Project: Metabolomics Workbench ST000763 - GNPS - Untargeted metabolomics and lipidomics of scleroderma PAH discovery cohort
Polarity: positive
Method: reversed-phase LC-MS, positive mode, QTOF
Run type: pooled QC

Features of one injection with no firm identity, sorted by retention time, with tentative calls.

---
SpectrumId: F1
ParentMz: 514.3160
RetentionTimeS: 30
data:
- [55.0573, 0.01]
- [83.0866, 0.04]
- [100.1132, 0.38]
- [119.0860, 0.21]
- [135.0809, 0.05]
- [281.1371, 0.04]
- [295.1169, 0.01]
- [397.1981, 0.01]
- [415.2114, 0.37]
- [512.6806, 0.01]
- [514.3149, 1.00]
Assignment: Low-mass fragments fit 135.0809 C9H11O+, 119.0860 C9H11+. No confident formula. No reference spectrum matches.

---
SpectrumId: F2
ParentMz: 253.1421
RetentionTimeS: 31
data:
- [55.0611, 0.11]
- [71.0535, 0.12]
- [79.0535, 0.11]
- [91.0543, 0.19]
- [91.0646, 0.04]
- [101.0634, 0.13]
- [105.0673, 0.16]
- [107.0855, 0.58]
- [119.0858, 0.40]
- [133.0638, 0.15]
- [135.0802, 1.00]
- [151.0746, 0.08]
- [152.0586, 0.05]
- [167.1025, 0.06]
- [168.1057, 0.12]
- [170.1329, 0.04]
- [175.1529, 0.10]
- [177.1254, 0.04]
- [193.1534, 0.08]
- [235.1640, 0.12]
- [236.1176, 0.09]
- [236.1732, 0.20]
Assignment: Low-mass fragments fit 119.0858 C9H11+, 107.0855 C8H11+, 91.0543 C7H7+, 79.0535 C6H7+. No confident formula. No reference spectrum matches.

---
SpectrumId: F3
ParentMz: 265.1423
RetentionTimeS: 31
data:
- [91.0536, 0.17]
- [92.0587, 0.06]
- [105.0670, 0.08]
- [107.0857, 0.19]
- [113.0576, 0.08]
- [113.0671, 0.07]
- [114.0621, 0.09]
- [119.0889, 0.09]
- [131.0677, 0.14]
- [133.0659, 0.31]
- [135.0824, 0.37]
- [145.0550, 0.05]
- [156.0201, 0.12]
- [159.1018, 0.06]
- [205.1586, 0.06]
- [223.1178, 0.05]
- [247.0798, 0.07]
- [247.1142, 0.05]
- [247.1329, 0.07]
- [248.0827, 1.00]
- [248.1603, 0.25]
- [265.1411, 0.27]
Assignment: Composition C15H21O4+; not identified further. A better scan would help confirm this.

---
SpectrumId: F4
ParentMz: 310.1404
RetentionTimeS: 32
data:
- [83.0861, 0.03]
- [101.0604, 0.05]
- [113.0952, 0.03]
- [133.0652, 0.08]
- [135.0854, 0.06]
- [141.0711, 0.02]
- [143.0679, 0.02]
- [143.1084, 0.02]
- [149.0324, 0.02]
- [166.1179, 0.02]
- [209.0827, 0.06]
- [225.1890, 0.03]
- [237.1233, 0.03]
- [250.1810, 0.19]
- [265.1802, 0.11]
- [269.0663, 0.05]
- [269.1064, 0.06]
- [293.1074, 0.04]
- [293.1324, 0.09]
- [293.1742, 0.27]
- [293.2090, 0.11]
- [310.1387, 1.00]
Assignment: Low-mass fragments fit 101.0604 C5H9O2+, 83.0861 C6H11+. No confident formula. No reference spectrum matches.

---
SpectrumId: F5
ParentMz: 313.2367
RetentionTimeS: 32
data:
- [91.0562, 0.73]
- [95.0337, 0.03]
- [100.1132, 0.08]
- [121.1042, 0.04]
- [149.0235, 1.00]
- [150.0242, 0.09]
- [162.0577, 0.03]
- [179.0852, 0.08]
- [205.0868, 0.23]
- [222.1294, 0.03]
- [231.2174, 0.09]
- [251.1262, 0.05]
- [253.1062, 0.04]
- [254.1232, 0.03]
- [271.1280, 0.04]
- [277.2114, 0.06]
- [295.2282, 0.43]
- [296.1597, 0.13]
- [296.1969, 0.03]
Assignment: Ion formula probably C18H33O4+. Another ion of the same compound would help confirm this.

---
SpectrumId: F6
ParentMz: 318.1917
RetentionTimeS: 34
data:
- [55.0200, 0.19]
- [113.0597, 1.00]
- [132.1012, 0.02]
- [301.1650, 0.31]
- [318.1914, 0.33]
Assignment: Neutral losses: NH3 to 301.1650. Tentative formulas, best first: C15H28NO6+ (score 0.81, explains 65%). If C15H28NO6+: main product ions: 301.1650 C15H25O6+, 113.0597 C6H9O2+. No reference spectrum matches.

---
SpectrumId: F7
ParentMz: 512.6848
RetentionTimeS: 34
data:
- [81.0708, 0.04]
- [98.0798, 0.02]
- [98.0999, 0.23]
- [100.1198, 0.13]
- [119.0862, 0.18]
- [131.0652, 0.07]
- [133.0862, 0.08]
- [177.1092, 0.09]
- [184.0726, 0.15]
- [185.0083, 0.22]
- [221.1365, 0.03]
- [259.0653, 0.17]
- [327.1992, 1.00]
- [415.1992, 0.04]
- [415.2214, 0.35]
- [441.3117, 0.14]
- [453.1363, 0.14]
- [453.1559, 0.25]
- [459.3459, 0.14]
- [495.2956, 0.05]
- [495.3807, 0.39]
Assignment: Low-mass fragments fit 133.0862 C6H13O3+, 119.0862 C9H11+. No confident formula. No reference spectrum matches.

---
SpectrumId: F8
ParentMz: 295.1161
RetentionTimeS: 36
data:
- [57.0715, 0.02]
- [79.0584, 0.04]
- [105.0687, 0.19]
- [107.0886, 0.07]
- [119.0877, 0.05]
- [123.0848, 0.06]
- [127.0367, 0.04]
- [133.0638, 1.00, "C9H9O+"]
- [133.0963, 0.04]
- [135.1204, 0.04]
- [145.0440, 0.02]
- [149.0217, 0.12]
- [151.0719, 0.04]
- [199.0333, 0.08]
- [231.2126, 0.12]
- [249.2179, 0.07]
- [277.0965, 0.03]
- [277.1145, 0.06]
- [277.1481, 0.03]
- [277.1823, 0.04]
- [277.2161, 0.31]
- [295.1170, 0.57, "C15H19O6+ (precursor)"]
Assignment: Composition C15H19O6+; not identified further. A better scan would help confirm this. Confidence 0.91.
